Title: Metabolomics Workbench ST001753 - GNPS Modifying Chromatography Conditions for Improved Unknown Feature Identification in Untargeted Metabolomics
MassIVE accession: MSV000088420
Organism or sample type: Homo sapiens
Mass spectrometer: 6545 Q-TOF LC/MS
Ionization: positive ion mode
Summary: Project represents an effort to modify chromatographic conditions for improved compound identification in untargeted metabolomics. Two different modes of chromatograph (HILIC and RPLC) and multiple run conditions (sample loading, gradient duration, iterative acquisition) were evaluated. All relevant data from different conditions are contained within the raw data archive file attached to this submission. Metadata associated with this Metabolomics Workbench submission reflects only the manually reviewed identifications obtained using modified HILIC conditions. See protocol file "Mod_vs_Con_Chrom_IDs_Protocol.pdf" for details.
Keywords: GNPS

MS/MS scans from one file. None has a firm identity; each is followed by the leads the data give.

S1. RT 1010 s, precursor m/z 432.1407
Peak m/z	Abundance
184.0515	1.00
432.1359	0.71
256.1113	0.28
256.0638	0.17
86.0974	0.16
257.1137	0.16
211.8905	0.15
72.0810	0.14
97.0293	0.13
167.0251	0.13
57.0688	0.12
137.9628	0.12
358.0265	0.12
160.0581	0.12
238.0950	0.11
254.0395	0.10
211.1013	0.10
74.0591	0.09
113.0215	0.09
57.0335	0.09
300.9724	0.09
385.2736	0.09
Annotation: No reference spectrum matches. Formula: undetermined. Small ions: 72.0810 C4H10N+, 57.0335 C3H5O+.

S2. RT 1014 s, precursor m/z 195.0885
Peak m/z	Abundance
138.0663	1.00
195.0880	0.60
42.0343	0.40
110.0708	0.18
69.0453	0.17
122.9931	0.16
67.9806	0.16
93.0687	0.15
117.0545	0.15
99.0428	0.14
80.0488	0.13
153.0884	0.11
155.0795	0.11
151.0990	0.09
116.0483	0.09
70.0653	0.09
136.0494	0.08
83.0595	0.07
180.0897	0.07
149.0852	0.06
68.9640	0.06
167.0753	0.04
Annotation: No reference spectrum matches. Formula: undetermined. Small ions: 110.0708 C5H8N3+, 80.0488 C5H6N+, 70.0653 C4H8N+, 42.0343 C2H4N+.

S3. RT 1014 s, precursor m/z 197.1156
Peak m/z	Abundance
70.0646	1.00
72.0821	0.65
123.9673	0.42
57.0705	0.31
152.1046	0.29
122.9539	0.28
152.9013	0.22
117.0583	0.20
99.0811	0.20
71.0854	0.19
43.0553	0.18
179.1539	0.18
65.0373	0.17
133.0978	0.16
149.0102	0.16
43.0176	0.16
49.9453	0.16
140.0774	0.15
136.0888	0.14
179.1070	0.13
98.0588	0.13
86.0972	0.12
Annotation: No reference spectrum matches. Formula: undetermined. Small ions: 71.0854 C5H11+, 43.0176 C2H3O+.

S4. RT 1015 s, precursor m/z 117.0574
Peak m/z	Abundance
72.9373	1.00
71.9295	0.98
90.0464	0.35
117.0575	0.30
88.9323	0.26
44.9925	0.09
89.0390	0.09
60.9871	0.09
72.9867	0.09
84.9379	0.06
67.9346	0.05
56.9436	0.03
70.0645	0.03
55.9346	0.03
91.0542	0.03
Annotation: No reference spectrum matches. Formula: undetermined. Neutral losses: HCN to 90.0464. Small ions: 89.0390 C7H5+.

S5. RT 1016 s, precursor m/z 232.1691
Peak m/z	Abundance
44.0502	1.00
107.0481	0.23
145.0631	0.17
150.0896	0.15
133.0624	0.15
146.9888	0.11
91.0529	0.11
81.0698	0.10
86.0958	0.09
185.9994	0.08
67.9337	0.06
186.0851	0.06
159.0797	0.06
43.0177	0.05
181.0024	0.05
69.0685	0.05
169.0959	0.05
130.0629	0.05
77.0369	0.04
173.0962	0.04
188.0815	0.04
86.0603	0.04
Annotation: Likely formula C15H21NO ([M+H]+, ion C15H22NO+). (p = 0.76).
Chance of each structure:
- N,O-Didesvenlafaxine, CNCC(c1ccc(O)cc1)C1(O)CCCCC1 as [M+H-H2O]+, p=0.19
- Metazocine, CC1C2Cc3ccc(O)cc3C1(C)CCN2C as [M+H]+, p=0.04
- other, p=0.77
Peak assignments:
- 43.0177 = C2H3O+
- 44.0502 = C2H6N+
- 81.0698 = C6H9+
- 86.0958 = C5H12N+
- 107.0481 = C7H7O+
- 159.0797 = C11H11O+
- 173.0962 = C12H13O+

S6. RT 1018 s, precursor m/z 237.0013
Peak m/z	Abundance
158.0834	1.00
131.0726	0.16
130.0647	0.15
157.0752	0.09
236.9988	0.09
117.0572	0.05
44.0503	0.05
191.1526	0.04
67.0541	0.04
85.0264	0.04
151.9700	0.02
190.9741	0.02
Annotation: Likely formula C10H9BrN2 ([M+H]+, ion C10H10BrN2+). (p = 0.86).
Peak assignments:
- 44.0503 = C2H6N+
- 130.0647 = C9H8N+
- 131.0726 = C9H9N+•
- 157.0752 = C10H9N2+
- 158.0834 = C10H10N2+•

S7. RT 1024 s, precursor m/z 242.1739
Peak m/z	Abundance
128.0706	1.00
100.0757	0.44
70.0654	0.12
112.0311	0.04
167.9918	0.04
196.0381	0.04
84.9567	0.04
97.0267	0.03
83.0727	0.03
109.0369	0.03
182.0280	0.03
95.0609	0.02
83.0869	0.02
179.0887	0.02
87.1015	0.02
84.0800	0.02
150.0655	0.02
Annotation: Likely formula C13H23NO3 ([M+H]+, ion C13H24NO3+). Likely class: Carboxylic acids and derivatives. (p = 0.77).
Chance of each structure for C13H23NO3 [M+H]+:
- CCCCCC(=O)CCN1CCCC1C(=O)O (in silico), p=0.12
- other, p=0.88
Peak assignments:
- 70.0654 = C4H8N+
- 100.0757 = C5H10NO+
- 128.0706 = C6H10NO2+

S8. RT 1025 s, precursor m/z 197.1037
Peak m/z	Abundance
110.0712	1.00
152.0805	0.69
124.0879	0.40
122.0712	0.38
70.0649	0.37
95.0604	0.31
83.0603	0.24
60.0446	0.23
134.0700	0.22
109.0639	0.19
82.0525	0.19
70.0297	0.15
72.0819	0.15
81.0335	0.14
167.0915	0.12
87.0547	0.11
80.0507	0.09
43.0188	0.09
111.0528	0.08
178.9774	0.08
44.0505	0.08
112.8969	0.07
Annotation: Tentative composition C8H13N4O2+. This spectrum alone may not be enough to confirm it. (p = 0.58).
Chance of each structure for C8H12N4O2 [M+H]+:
- 2-acetamido-3-(1H-imidazol-5-yl)propanamide, CC(=O)NC(Cc1cnc[nH]1)C(N)=O, p=0.23
- N-acetyl-2-amino-3-(1H-imidazol-5-yl)propanamide, CC(=O)NC(=O)C(N)Cc1cnc[nH]1, p=0.18
- other, p=0.59
Peak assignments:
- 60.0446 = C2H6NO+
- 70.0649 = C4H8N+
- 81.0335 = C5H5O+
- 83.0603 = C4H7N2+
- 87.0547 = C3H7N2O+
- 95.0604 = C5H7N2+
- 110.0712 = C5H8N3+
- 122.0712 = C6H8N3+
- 167.0915 = C7H11N4O+

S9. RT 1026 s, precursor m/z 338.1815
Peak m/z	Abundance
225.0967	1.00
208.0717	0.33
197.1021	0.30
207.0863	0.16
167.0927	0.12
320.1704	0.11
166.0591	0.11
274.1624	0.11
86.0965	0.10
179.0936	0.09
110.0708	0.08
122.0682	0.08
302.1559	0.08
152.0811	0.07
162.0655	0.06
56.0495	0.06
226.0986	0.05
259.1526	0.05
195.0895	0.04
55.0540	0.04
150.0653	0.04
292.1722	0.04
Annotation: Tentative composition C15H24N5O4+. (p = 0.84).
Peak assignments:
- 55.0540 = C4H7+
- 56.0495 = C3H6N+
- 86.0965 = C5H12N+
- 110.0708 = C5H8N3+
- 150.0653 = C7H8N3O+
- 152.0811 = C7H10N3O+
- 162.0655 = C8H8N3O+
- 167.0927 = C7H11N4O+
- 197.1021 = C8H13N4O2+
- 207.0863 = C9H11N4O2+
- 208.0717 = C9H10N3O3+
- 225.0967 = C9H13N4O3+
- 320.1704 = C15H22N5O3+

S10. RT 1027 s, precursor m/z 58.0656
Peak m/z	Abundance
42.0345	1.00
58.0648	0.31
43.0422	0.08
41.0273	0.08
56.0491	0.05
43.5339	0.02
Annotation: Tentative composition C3H8N+. (p = 0.72).
Chance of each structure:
- Allylamine, C=CCN as [M+H]+, p=0.07
- 1-Amino-2-propanol, CC(O)CN as [M+H-H2O]+, p=0.05
- Propyleneimine, CC1CN1 as [M+H]+, p=0.05
- Azetidine, C1CNC1 as [M+H]+, p=0.04
- other, p=0.79
Peak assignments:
- 42.0345 = C2H4N+
- 58.0648 = C3H8N+ precursor

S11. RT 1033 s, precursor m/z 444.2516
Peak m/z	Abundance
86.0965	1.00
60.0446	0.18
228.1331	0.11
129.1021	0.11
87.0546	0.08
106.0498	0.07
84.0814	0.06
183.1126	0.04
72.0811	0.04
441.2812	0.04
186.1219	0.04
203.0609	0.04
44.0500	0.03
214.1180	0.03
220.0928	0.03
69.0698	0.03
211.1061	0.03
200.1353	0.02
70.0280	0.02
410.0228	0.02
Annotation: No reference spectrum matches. Formula candidates: C21H38N3O5S+ (79% of fragment height). Small ions: 129.1021 C6H13N2O+, 106.0498 C3H8NO3+, 87.0546 C3H7N2O+, 86.0965 C5H12N+, 60.0446 C2H6NO+.

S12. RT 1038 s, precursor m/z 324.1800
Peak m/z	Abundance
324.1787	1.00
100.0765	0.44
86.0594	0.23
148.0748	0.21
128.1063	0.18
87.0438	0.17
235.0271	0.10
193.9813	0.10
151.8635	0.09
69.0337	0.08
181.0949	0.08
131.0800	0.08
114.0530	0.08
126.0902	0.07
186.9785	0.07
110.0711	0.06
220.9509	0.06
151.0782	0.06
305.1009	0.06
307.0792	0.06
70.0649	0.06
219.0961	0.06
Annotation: Likely formula C17H25NO5 ([M+H]+, ion C17H26NO5+).

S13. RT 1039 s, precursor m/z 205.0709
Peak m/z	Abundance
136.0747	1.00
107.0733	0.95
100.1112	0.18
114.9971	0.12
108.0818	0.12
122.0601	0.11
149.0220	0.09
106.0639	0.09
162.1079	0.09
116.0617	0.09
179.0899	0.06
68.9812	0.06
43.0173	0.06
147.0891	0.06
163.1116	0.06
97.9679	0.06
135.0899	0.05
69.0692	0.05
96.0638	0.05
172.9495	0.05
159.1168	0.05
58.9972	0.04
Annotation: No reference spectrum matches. Formula candidates: C9H9N4O2+ (44% of fragment height). Small ions: 122.0601 C7H8NO+, 100.1112 C6H14N+, 43.0173 C2H3O+.

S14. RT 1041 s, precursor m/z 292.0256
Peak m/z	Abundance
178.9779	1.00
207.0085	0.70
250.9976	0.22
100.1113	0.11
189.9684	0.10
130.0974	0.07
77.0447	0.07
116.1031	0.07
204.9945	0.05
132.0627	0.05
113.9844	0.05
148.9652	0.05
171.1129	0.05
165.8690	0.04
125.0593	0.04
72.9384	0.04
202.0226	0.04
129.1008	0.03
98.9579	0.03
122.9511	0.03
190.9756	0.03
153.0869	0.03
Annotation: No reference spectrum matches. Formula: undetermined.

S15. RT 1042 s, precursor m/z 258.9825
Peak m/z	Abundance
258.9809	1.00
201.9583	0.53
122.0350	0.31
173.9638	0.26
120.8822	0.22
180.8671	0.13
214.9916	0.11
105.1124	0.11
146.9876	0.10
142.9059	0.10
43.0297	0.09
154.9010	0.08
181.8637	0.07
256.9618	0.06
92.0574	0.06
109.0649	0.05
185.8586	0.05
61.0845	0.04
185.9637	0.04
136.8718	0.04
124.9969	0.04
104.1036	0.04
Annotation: Tentative composition C7H8BrN4O2+.

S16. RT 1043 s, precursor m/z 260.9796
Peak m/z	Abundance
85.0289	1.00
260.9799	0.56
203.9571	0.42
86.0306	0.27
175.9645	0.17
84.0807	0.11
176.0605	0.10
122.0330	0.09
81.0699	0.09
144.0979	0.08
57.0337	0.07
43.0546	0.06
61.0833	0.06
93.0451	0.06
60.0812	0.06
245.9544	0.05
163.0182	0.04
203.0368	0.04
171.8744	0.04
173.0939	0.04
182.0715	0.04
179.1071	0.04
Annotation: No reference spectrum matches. Formula: undetermined. Small ions: 85.0289 C4H5O2+, 60.0812 C3H10N+, 57.0337 C3H5O+, 43.0546 C3H7+.

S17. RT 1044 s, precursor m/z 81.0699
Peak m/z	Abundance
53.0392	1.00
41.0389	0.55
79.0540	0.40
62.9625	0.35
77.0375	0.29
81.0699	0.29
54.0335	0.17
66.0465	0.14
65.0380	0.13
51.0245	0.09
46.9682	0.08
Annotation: Tentative composition C6H9+. (p = 0.73).
Peak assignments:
- 41.0389 = C3H5+
- 53.0392 = C4H5+
- 65.0380 = C5H5+
- 81.0699 = C6H9+ precursor

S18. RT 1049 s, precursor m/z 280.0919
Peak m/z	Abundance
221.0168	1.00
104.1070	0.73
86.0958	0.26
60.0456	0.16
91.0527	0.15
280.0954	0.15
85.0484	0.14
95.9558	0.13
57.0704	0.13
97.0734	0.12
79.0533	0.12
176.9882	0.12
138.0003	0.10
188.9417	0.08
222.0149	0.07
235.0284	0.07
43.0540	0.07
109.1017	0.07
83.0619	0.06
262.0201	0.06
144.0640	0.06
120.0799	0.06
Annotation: Composition C8H20NNaO6P+; not identified further.

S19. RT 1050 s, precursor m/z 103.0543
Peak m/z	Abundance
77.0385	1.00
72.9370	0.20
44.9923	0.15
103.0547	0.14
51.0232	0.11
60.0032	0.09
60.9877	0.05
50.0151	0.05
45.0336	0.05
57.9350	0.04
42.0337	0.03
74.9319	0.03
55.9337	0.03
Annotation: Tentative composition C8H7+. This spectrum alone may not be enough to confirm it. (p = 0.58).
Peak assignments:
- 51.0232 = C4H3+
- 77.0385 = C6H5+
- 103.0547 = C8H7+ precursor

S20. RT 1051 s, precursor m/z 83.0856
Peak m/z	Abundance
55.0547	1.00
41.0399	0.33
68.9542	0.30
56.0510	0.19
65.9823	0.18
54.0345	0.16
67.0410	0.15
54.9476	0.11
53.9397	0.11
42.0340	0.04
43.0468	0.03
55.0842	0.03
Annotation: Tentative composition C6H11+. This spectrum alone may not be enough to confirm it.

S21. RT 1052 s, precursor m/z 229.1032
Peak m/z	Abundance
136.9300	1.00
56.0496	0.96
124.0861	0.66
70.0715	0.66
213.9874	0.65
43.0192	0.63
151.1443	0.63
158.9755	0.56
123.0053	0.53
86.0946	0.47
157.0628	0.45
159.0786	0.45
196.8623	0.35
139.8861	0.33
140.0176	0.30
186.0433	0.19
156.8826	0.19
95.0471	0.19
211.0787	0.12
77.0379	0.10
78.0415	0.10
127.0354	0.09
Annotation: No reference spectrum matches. Formula: undetermined. Small ions: 124.0861 C6H10N3+, 77.0379 C6H5+.

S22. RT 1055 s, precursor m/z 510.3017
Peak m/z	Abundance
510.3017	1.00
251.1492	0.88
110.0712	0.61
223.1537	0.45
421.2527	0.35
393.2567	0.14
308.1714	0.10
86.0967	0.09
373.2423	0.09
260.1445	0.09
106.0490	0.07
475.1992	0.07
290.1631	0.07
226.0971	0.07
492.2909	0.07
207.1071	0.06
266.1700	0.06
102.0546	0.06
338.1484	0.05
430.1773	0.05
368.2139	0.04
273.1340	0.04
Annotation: Tentative composition C23H40N7O6+. (p = 0.61).
Chance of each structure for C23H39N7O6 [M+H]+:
- CC(C)CC(NC(=O)CNC(=O)C(CC(C)C)NC(=O)C(N)Cc1cnc[nH]1)C(=O)NC(C)C(=O)O, p=0.12
- other, p=0.88
Peak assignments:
- 86.0967 = C5H12N+
- 102.0546 = C4H8NO2+
- 106.0490 = C3H8NO3+
- 110.0712 = C5H8N3+
- 223.1537 = C10H23O5+
- 226.0971 = C13H12N3O+
- 266.1700 = C10H24N3O5+
- 273.1340 = C14H17N4O2+
- 308.1714 = C14H22N5O3+
- 492.2909 = C23H38N7O5+
- 510.3017 = C23H40N7O6+ precursor
